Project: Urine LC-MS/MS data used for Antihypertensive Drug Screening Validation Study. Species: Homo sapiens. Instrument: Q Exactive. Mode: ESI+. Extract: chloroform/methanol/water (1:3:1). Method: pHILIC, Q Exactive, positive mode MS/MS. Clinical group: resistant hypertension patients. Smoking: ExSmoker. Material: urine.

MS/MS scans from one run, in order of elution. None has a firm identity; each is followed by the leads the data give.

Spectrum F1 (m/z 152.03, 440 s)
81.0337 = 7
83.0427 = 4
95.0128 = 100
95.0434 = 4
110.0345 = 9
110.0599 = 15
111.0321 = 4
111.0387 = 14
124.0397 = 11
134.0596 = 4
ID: Small ions: 81.0337 C5H5O+. Formula: undetermined. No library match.

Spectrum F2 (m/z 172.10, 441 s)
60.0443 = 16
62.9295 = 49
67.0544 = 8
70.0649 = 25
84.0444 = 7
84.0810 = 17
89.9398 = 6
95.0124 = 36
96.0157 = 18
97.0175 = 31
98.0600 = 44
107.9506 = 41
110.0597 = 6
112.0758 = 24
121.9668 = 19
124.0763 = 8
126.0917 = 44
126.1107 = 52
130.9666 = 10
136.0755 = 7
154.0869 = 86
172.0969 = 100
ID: Formula: undetermined. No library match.

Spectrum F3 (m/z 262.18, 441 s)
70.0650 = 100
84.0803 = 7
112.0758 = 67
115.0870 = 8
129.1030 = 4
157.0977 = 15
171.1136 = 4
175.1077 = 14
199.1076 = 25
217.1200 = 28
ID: Small ions: 112.0758 C6H10NO+, 70.0650 C4H8N+. Possible markers: 70.0650 (proline immonium). Formula: undetermined. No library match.

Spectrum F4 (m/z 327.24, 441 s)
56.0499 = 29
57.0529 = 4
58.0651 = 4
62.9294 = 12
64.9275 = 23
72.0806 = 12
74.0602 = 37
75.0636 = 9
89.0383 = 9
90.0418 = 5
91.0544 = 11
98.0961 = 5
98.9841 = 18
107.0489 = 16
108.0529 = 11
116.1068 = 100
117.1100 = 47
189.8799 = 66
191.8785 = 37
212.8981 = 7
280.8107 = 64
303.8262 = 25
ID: Small ions: 116.1068 C6H14NO+, 107.0489 C7H7O+, 98.0961 C6H12N+, 91.0544 C7H7+, 89.0383 C7H5+, 74.0602 C3H8NO+, 72.0806 C4H10N+, 56.0499 C3H6N+. Formula: undetermined. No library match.

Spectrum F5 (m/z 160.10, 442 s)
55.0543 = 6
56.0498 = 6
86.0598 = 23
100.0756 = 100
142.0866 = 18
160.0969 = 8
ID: Formula: undetermined. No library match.

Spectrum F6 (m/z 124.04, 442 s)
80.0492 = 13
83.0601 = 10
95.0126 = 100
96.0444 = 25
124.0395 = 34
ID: Small ions: 96.0444 C5H6NO+, 95.0126 C5H3O2+, 80.0492 C5H6N+. Formula: undetermined. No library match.

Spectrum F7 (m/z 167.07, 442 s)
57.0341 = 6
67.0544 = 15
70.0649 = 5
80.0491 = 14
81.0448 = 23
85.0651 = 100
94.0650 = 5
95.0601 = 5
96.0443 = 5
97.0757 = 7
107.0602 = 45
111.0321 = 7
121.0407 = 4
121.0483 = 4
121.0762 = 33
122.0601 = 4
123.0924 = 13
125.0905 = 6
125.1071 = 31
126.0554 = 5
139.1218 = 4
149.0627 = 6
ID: Small ions: 126.0554 C6H8NO2+, 121.0762 C7H9N2+, 107.0602 C6H7N2+, 97.0757 C5H9N2+, 96.0443 C5H6NO+, 85.0651 C5H9O+, 67.0544 C5H7+. Formula: undetermined. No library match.

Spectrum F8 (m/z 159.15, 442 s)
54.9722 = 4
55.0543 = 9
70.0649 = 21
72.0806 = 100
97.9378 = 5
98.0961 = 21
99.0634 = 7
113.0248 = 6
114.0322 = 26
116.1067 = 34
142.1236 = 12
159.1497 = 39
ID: Small ions: 116.1067 C6H14NO+, 98.0961 C6H12N+, 72.0806 C4H10N+, 70.0649 C4H8N+, 55.0543 C4H7+. Possible markers: 70.0649 (proline immonium). Formula: undetermined. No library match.

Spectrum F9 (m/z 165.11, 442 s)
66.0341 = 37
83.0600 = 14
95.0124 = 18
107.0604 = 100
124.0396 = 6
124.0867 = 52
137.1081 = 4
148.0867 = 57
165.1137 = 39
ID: Small ions: 83.0600 C4H7N2+. Formula: undetermined. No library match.

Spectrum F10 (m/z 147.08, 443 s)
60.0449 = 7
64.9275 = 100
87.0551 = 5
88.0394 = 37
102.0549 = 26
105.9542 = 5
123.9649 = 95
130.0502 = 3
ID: Formula: undetermined. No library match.

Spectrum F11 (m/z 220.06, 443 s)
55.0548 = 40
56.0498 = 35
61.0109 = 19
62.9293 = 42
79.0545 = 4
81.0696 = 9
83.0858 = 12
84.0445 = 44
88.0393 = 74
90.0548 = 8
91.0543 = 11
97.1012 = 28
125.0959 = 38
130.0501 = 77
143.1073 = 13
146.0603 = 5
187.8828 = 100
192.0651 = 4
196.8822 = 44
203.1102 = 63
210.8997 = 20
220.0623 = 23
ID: Small ions: 130.0501 C5H8NO3+, 91.0543 C7H7+, 88.0393 C3H6NO2+, 84.0445 C4H6NO+, 56.0498 C3H6N+, 55.0548 C4H7+. Possible markers: 84.0445 (glutamate or glutamine fragment). Formula: undetermined. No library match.

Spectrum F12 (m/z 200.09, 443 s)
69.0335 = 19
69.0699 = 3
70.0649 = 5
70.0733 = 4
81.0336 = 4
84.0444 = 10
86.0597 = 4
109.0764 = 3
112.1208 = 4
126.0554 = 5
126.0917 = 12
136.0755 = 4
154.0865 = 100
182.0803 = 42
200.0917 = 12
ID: Small ions: 154.0865 C8H12NO2+, 126.0554 C6H8NO2+, 84.0444 C4H6NO+, 69.0335 C4H5O+. Formula: undetermined. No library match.

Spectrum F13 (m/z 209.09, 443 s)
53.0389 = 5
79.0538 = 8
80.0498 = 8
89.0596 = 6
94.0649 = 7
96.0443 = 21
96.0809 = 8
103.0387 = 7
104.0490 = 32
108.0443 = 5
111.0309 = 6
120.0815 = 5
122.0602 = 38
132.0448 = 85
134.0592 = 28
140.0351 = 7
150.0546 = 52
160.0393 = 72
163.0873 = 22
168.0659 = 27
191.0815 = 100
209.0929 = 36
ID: Small ions: 150.0546 C8H8NO2+, 104.0490 C7H6N+, 103.0387 C4H7O3+, 96.0809 C6H10N+, 96.0443 C5H6NO+, 94.0649 C6H8N+, 89.0596 C4H9O2+, 80.0498 C5H6N+, 79.0538 C6H7+. Formula: undetermined. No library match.

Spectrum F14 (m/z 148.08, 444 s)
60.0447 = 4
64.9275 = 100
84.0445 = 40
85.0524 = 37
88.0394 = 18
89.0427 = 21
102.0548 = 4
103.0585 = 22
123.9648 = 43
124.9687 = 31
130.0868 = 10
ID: Ion formula probably C5H11N2O3+. The selected precursor is its M+1 isotope peak.

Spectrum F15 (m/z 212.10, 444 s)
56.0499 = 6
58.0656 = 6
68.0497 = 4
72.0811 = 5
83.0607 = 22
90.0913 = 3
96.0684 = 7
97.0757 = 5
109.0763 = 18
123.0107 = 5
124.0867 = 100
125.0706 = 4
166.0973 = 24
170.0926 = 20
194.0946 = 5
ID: Small ions: 170.0926 C7H12N3O2+, 97.0757 C5H9N2+, 83.0607 C4H7N2+, 58.0656 C3H8N+, 56.0499 C3H6N+. Formula: undetermined. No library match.

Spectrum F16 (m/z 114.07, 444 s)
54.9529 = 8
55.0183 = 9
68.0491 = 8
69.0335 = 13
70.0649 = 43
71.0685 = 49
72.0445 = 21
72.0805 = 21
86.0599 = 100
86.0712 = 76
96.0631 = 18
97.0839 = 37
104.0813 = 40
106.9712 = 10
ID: Formula: undetermined. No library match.

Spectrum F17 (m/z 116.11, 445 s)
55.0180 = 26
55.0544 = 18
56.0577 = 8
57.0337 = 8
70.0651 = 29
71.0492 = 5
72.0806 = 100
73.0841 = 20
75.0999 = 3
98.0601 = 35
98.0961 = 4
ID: Formula: undetermined. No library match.

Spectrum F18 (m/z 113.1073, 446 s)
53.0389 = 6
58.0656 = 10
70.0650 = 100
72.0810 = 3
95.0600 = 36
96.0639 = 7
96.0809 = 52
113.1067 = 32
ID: Small ions: 96.0809 C6H10N+, 70.0650 C4H8N+, 58.0656 C3H8N+, 53.0389 C4H5+. Possible markers: 70.0650 (proline immonium). Formula: undetermined. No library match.

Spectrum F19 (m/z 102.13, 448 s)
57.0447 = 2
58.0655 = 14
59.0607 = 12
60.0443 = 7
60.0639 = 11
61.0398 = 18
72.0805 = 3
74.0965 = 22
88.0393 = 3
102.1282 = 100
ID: Small ions: 58.0655 C3H8N+. Formula: undetermined. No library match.

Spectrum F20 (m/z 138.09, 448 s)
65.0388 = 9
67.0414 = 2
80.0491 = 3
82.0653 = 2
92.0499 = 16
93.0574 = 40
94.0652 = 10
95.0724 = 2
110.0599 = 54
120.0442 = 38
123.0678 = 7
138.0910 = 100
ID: Small ions: 110.0599 C6H8NO+, 94.0652 C6H8N+, 92.0499 C6H6N+, 80.0491 C5H6N+, 65.0388 C5H5+. Formula: undetermined. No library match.

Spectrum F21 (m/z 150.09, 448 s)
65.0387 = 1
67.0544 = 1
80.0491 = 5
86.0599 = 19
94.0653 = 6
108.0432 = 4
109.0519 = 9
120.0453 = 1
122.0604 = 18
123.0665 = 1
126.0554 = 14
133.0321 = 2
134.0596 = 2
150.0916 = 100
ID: Small ions: 134.0596 C8H8NO+, 122.0604 C7H8NO+, 94.0653 C6H8N+, 86.0599 C4H8NO+, 80.0491 C5H6N+. Formula: undetermined. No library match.

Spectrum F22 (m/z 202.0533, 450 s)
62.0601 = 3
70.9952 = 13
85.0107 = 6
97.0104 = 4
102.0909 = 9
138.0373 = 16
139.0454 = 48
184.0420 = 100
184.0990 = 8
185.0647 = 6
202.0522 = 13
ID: Formula: undetermined. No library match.
